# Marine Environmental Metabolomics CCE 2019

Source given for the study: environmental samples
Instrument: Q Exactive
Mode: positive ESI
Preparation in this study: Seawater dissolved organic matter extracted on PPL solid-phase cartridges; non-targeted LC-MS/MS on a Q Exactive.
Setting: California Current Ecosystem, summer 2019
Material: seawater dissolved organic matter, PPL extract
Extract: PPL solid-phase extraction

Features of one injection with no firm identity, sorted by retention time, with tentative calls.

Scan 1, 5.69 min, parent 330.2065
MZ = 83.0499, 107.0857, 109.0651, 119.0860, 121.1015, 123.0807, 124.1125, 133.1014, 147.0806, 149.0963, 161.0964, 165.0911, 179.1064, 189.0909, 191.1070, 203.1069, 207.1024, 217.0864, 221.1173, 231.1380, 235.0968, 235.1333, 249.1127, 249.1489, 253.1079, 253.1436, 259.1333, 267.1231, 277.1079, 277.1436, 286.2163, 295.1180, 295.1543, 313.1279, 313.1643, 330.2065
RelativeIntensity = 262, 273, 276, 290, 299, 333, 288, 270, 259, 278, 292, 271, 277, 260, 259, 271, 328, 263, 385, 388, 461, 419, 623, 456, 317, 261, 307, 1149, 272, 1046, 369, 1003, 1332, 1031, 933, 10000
Fragments with one fitting formula: 161.0964 C11H13O+, 149.0963 C10H13O+, 124.1125 C8H14N+, 123.0807 C8H11O+, 121.1015 C9H13+, 119.0860 C9H11+, 109.0651 C7H9O+, 107.0857 C8H11+.

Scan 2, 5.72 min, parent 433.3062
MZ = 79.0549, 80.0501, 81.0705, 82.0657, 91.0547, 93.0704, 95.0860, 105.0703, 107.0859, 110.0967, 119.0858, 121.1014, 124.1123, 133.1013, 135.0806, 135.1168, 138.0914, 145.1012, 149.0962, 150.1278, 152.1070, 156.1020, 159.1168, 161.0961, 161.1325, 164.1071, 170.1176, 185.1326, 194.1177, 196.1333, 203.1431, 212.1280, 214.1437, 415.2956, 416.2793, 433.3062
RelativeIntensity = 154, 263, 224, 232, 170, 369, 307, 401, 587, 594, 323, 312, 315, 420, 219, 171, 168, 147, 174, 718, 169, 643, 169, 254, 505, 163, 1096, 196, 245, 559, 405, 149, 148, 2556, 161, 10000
Likely formula C25H40N2O4 ([M+H]+, ion C25H41N2O4+).

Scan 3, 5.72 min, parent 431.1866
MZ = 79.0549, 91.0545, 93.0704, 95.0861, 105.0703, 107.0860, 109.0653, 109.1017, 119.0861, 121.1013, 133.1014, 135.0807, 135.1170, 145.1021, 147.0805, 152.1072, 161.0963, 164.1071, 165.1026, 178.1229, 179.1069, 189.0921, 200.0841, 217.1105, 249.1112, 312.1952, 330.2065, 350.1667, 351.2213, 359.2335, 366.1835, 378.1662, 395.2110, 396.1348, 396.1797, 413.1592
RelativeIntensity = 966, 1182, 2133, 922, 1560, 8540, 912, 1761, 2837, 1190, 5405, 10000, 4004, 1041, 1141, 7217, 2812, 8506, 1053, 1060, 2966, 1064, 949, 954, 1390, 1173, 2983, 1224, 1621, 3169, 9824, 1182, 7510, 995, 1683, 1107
Precursor loses HCl to 395.2110, HPO3 to 351.2213. Fragments with one fitting formula: 164.1071 C10H14NO+, 161.0963 C11H13O+, 152.1072 C9H14NO+, 135.1170 C10H15+, 135.0807 C9H11O+, 133.1014 C10H13+, 119.0861 C9H11+, 107.0860 C8H11+.

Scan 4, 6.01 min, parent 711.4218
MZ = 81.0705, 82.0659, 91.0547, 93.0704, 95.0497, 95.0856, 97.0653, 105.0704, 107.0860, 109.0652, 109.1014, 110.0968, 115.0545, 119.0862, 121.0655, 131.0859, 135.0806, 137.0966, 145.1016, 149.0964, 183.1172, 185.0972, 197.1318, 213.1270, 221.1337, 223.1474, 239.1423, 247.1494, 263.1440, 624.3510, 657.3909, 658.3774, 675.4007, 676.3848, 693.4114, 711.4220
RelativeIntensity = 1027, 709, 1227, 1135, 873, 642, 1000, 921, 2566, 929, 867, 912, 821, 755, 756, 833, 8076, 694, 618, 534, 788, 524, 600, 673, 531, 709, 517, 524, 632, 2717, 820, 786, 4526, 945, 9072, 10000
Tentative composition C40H59N2O9+.

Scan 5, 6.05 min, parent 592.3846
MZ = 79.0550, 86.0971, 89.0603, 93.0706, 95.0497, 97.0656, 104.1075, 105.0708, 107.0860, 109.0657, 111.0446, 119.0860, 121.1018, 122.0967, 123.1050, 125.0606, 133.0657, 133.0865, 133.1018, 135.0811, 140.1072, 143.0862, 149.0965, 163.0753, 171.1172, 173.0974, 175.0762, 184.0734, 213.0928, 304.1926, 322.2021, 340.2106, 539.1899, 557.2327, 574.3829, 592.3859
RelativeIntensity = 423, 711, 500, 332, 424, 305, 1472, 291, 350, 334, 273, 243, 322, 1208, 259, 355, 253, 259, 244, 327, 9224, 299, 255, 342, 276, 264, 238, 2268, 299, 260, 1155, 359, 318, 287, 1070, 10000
Likely formula C33H53NO8 ([M+H]+, ion C33H54NO8+).

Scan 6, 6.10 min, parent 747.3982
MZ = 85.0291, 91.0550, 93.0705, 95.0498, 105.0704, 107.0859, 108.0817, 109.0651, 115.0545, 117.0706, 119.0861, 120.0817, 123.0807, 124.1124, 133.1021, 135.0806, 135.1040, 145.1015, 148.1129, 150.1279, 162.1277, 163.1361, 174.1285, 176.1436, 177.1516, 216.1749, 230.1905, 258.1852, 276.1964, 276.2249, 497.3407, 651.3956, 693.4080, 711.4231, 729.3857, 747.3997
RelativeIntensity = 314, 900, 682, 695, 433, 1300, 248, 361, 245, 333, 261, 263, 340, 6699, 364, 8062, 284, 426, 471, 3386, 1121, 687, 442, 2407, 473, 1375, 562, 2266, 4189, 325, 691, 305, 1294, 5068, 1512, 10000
Precursor loses HCl to 711.4231. Fragments with one fitting formula: 150.1279 C10H16N+, 148.1129 C10H14N+, 135.0806 C9H11O+, 124.1124 C8H14N+, 107.0859 C8H11+, 95.0498 C6H7O+, 93.0705 C7H9+, 91.0550 C7H7+.

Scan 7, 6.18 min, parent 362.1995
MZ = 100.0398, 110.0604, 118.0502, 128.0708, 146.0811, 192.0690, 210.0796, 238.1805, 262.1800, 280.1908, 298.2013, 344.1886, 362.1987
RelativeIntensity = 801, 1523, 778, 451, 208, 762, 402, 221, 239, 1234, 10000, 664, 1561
Fragments with one fitting formula: 118.0502 C4H8NO3+, 110.0604 C6H8NO+, 100.0398 C4H6NO2+.

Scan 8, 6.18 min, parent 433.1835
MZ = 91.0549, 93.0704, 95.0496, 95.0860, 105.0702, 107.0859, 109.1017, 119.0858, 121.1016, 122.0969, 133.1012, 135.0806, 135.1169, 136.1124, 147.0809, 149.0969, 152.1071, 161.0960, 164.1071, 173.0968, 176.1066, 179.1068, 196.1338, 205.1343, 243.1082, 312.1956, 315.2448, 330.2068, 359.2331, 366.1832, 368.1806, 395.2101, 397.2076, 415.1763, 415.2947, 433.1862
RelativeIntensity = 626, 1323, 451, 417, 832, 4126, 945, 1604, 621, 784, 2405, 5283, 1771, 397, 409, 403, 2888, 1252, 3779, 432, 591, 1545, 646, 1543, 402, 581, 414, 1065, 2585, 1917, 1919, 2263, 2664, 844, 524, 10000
Tentative composition C21H30NaO8+.

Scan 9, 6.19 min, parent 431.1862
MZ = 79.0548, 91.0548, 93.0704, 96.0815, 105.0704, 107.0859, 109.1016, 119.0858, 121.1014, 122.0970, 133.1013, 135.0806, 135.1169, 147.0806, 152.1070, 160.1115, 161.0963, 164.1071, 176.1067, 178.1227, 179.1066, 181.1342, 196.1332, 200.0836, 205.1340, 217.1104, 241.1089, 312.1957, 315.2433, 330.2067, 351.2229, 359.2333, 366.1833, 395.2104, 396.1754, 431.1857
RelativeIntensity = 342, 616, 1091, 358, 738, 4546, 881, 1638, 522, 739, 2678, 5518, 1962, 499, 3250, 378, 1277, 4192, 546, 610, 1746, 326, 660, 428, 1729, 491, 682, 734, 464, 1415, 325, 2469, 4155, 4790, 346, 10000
Precursor loses HCl to 395.2104. Fragments with one fitting formula: 164.1071 C10H14NO+, 161.0963 C11H13O+, 152.1070 C9H14NO+, 135.1169 C10H15+, 135.0806 C9H11O+, 133.1013 C10H13+, 119.0858 C9H11+, 107.0859 C8H11+.

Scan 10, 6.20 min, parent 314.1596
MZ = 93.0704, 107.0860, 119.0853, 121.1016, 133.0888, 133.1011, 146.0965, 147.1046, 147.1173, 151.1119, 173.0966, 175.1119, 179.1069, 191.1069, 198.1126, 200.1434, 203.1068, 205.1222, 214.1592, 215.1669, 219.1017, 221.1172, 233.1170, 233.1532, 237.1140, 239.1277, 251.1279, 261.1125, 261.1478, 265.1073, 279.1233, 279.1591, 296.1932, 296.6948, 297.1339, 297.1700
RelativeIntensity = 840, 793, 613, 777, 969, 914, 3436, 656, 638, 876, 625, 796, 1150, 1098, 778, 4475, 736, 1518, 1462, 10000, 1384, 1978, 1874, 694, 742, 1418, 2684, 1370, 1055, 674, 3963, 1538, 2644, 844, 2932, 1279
Precursor loses NH3 to 297.1339, H2O + NH3 to 279.1233, C2H5NO2 to 239.1277. Composition C15H24NO6+; not identified further.

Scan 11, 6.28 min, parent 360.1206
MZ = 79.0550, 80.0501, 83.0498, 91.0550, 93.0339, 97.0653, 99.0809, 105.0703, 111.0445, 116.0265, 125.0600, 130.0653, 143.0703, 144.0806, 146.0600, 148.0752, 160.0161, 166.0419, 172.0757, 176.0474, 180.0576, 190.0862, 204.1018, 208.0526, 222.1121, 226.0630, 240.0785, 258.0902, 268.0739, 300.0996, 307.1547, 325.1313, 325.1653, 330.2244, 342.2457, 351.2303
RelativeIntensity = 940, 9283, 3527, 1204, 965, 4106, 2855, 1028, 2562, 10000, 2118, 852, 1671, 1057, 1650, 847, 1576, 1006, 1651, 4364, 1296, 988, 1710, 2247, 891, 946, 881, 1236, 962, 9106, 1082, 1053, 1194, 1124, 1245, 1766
Precursor loses C2H4O2 to 300.0996, C6H12O6 to 180.0576. Fragments with one fitting formula: 143.0703 C7H11O3+, 125.0600 C7H9O2+, 111.0445 C6H7O2+, 99.0809 C6H11O+, 97.0653 C6H9O+, 91.0550 C7H7+, 83.0498 C5H7O+, 80.0501 C5H6N+.

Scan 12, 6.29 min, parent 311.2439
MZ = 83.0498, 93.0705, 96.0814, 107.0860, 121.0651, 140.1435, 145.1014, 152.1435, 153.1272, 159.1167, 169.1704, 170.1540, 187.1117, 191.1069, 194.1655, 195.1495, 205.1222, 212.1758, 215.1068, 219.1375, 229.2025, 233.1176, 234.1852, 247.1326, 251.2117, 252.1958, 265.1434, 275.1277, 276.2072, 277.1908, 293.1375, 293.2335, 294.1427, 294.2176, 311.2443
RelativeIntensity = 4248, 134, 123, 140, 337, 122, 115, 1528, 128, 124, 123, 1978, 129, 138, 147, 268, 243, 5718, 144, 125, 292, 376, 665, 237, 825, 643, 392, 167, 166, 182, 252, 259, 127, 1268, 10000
Precursor loses NH3 to 294.2176. Likely formula C16H30N4O2 ([M+H]+, ion C16H31N4O2+).

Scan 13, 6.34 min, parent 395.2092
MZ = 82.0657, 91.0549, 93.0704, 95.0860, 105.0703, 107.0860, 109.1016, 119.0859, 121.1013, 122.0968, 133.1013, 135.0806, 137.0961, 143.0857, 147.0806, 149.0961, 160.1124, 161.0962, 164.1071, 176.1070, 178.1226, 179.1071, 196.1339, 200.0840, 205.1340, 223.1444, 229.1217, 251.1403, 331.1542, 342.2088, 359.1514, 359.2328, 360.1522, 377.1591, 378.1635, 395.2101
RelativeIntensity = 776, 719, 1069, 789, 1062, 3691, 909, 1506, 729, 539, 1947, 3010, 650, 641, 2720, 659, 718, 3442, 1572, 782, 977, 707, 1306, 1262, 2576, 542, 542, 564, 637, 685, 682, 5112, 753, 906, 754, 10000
Precursor loses HCl to 359.2328. Fragments with one fitting formula: 164.1071 C10H14NO+, 161.0962 C11H13O+, 147.0806 C10H11O+, 135.0806 C9H11O+, 133.1013 C10H13+, 119.0859 C9H11+, 107.0860 C8H11+, 93.0704 C7H9+.

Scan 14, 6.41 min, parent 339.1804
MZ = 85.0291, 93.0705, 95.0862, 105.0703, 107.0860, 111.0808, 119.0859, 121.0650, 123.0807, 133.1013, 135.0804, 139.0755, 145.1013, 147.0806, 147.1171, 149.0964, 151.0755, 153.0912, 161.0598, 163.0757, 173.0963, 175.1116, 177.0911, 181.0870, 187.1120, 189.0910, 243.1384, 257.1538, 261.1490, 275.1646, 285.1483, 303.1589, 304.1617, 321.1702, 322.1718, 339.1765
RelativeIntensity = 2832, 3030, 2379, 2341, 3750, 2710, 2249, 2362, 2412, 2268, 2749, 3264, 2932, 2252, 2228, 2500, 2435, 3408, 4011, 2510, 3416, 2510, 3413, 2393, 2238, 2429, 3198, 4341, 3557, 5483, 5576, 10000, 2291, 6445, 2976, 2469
Precursor loses H2O to 321.1702, CH2O2 + H2O to 275.1646. Likely formula C18H26O6 ([M+H]+, ion C18H27O6+).

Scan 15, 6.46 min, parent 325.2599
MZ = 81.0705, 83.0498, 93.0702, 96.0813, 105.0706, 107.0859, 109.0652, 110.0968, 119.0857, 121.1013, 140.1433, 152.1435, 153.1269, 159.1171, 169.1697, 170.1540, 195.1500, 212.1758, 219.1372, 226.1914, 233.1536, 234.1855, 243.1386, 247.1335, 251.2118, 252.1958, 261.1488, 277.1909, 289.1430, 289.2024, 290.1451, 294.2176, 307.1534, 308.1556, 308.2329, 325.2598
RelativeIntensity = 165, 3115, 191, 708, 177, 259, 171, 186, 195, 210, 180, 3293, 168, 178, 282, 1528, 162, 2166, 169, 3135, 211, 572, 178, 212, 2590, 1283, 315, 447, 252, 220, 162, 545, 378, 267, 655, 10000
Precursor loses CH5N to 294.2176. Tentative composition C17H33N4O2+.
